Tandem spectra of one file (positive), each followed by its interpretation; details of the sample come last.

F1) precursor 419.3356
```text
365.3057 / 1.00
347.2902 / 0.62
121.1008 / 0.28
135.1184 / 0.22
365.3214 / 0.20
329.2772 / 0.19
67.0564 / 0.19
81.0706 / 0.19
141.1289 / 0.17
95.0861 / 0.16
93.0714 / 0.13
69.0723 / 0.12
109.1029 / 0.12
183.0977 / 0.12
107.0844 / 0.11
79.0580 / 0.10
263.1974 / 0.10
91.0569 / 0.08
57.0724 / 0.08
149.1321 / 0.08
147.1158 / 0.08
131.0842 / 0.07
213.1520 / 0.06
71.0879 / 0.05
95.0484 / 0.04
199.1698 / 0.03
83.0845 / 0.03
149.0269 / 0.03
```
Best ion formula, uncertain: C23H47O6+. A better scan would help confirm this. Much of the strong signal is not assigned to this ion. RT 379 s.

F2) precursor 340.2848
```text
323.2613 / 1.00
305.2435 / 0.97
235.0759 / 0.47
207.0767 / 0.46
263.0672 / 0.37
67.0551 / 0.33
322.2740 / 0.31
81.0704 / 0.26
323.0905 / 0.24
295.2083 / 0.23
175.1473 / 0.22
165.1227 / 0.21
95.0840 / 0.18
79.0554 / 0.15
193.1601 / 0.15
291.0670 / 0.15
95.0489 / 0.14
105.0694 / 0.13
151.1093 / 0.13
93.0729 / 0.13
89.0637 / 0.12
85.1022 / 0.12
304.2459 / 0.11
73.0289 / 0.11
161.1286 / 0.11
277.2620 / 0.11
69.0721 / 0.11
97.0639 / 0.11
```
The ion is C20H38NO3+. RT 379 s.

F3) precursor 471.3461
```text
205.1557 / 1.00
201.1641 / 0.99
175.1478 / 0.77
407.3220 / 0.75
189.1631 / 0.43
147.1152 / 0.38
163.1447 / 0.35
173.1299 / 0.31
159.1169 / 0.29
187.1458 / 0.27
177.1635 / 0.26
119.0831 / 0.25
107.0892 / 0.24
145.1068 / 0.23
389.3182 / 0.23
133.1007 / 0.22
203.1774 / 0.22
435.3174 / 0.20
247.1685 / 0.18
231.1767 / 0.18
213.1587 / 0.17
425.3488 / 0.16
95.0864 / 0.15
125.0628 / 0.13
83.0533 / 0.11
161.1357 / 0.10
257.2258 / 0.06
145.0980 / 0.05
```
The ion is C30H47O4+. A better scan would help confirm this. Much of the strong signal is not assigned to this ion. RT 379 s.

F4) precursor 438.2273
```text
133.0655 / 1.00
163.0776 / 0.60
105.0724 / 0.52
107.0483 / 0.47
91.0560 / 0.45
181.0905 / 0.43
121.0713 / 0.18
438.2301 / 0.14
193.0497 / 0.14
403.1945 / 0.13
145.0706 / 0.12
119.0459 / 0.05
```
Best ion formula, uncertain: C26H32NO5+. A better scan would help confirm this. Much of the strong signal is not assigned to this ion. RT 380 s.

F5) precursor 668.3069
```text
393.1692 / 1.00
193.0906 / 0.72
161.0624 / 0.67
291.0996 / 0.65
425.1925 / 0.54
323.1220 / 0.44 C15H19N2O6+
177.0539 / 0.35 C10H9O3+
278.2523 / 0.27
163.0726 / 0.21 C5H11N2O4+
295.1569 / 0.19 C17H19N4O+
283.1076 / 0.18 C16H15N2O3+
199.0722 / 0.12 C8H11N2O4+
179.0807 / 0.11 C9H11N2O2+
294.2469 / 0.09
263.1321 / 0.09
179.0640 / 0.05
163.1510 / 0.03
```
Best ion formula, uncertain: C37H42N5O7+. RT 380 s.

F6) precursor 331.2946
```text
133.0654 / 1.00 C9H9O+
177.1635 / 0.81 C13H21+
107.0485 / 0.78 C7H7O+
105.0695 / 0.77 C8H9+
67.0545 / 0.69 C5H7+
163.0681 / 0.59
91.0563 / 0.52
109.1048 / 0.45
261.2218 / 0.42
81.0686 / 0.42 C6H9+
121.1015 / 0.38 C9H13+
145.0620 / 0.35
145.1029 / 0.35
98.9846 / 0.35
115.0511 / 0.31 C4H7N2O2+
93.0715 / 0.28
95.0837 / 0.25
108.0529 / 0.24
107.0857 / 0.24 C8H11+
106.0743 / 0.24
119.0827 / 0.22 C4H11N2O2+
149.0942 / 0.21
134.0688 / 0.20
122.0683 / 0.19
243.2086 / 0.18 C13H27N2O2+ loss of C5H12O
79.0553 / 0.15 C6H7+
43.0576 / 0.15
71.0939 / 0.15
```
Best ion formula, uncertain: C18H39N2O3+. Another ion of the same compound would help confirm this. RT 381 s.

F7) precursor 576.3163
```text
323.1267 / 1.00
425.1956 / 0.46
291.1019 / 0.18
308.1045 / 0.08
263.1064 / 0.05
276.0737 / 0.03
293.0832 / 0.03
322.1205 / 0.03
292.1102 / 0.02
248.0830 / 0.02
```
Best ion formula, uncertain: C31H46NO9+. Much of the strong signal is not assigned to this ion. RT 381 s.

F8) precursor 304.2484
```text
223.2050 / 1.00 C15H27O+ loss of CH7NO3
91.0543 / 0.60 C7H7+
269.2101 / 0.57 C16H29O3+ loss of H2O + NH3
251.1993 / 0.50 C16H27O2+ loss of 2 H2O + NH3
127.1114 / 0.50 C8H15O+
83.0865 / 0.40 C6H11+
212.2375 / 0.39 C14H30N+ loss of C2H4O4
57.0716 / 0.39
157.0847 / 0.36 C8H13O3+
233.1866 / 0.25
79.0539 / 0.22 C6H7+
155.1430 / 0.22 C10H19O+
95.0859 / 0.20 C7H11+
205.1953 / 0.18 C15H25+ loss of CH9NO4
55.0556 / 0.17 C4H7+
69.0707 / 0.17 C5H9+
215.1812 / 0.17 C16H23+ loss of H11NO4
81.0717 / 0.17
109.1023 / 0.16 C8H13+
67.0559 / 0.15
93.0703 / 0.15 C7H9+
111.0800 / 0.15 C7H11O+
121.1003 / 0.15 C9H13+
169.1220 / 0.13
107.0850 / 0.12 C8H11+
123.1172 / 0.10 C9H15+
58.0673 / 0.09
135.1179 / 0.09 C10H15+
```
Best ion formula, uncertain: C16H34NO4+. RT 385 s.

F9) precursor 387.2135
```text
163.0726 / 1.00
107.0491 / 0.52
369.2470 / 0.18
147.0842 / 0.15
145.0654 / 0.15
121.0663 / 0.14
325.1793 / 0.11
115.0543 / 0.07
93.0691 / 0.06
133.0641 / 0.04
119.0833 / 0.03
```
Best ion formula, uncertain: C23H31O5+. A better scan would help confirm this. RT 387 s.

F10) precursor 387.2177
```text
163.0743 / 1.00 C10H11O2+
147.0787 / 0.38
145.0675 / 0.32
181.0876 / 0.18
387.2208 / 0.18 precursor
369.2759 / 0.17
133.0634 / 0.16 C9H9O+
107.0599 / 0.14
79.0555 / 0.12 C6H7+
147.0907 / 0.11
137.0599 / 0.11 C8H9O2+
109.0604 / 0.09
107.0504 / 0.09 C7H7O+
117.0645 / 0.07
121.0610 / 0.05
93.0709 / 0.04 C7H9+
```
Best ion formula, uncertain: C23H31O5+. RT 388 s.
Ranked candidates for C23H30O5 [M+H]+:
- CCC(C)c1ccc(OC(=O)COc2c(COC)cc(C)cc2COC)cc1: 0.05
- CC=Cc1ccc(OC(C)C(OC(C)C)c2ccc(O)c(CO)c2)c(OC)c1: 0.04
- COc1cc(CCCc2cc(OC)c(O)c(OC)c2)ccc1OCC=C(C)C (in silico): 0.04
- none of these: 0.87

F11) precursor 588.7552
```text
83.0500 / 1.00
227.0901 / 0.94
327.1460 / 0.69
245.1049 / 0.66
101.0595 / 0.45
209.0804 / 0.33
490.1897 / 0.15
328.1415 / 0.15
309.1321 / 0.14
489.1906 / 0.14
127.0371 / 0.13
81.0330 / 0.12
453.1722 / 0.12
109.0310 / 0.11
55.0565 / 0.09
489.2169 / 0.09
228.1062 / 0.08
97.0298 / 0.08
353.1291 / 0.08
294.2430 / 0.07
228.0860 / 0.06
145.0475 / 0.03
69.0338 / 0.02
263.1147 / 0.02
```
By mass alone: 97.0298 C5H5O2+, 83.0500 C5H7O+. RT 389 s.

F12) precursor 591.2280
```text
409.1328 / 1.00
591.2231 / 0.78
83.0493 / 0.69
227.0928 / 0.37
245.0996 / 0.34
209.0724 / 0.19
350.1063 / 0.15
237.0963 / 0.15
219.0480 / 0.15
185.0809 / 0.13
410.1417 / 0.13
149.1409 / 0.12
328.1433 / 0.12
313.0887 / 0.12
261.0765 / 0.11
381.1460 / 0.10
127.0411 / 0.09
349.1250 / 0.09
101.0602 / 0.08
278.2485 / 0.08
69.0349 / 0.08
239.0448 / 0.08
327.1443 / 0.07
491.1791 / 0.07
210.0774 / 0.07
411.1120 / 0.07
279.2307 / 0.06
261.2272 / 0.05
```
By mass alone: 149.1409 C5H17N4O+, 69.0349 C4H5O+. RT 390 s.

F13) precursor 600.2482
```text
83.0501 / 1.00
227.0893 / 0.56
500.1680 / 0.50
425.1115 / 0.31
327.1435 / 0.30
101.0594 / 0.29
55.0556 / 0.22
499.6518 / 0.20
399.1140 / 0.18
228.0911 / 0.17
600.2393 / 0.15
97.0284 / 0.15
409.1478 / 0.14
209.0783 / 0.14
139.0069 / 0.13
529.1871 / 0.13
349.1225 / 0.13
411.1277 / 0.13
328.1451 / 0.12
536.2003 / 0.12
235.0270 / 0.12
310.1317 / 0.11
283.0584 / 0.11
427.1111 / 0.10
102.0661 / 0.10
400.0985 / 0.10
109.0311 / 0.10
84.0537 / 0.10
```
By mass alone: 83.0501 C5H7O+, 55.0556 C4H7+. RT 390 s.

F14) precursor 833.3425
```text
245.1041 / 1.00 C11H17O6+
227.0892 / 0.58 C11H15O5+
327.1454 / 0.43 C16H23O7+
489.2001 / 0.38 C22H33O12+
471.1868 / 0.27 C22H31O11+
83.0502 / 0.26 C5H7O+
209.0801 / 0.26 C11H13O4+
101.0602 / 0.14 C5H9O2+
453.1866 / 0.10
489.1652 / 0.09
371.1326 / 0.08 C17H23O9+
309.1334 / 0.06 C16H21O6+
263.1116 / 0.05 C11H19O7+
335.1124 / 0.04 C17H19O7+
453.1638 / 0.03
145.0451 / 0.03
309.1499 / 0.03
85.0280 / 0.02
109.0258 / 0.02
```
Best ion formula, uncertain: C38H57O20+. RT 390 s.

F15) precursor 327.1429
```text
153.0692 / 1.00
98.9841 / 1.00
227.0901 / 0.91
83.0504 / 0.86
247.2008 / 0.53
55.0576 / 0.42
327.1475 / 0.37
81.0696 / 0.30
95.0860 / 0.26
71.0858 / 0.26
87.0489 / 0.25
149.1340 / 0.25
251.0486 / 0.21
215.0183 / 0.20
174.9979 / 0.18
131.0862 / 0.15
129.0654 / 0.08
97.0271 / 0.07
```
By mass alone: 131.0862 C10H11+, 95.0860 C7H11+, 83.0504 C5H7O+, 71.0858 C5H11+. RT 390 s.

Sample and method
Source given for the study: unidentified soil organisms
Mass spectrometer: TripleTOF 5600
Method: positive mode, TripleTOF 5600
Material: soil
Study: Nitrogen deposition soil samples
Repository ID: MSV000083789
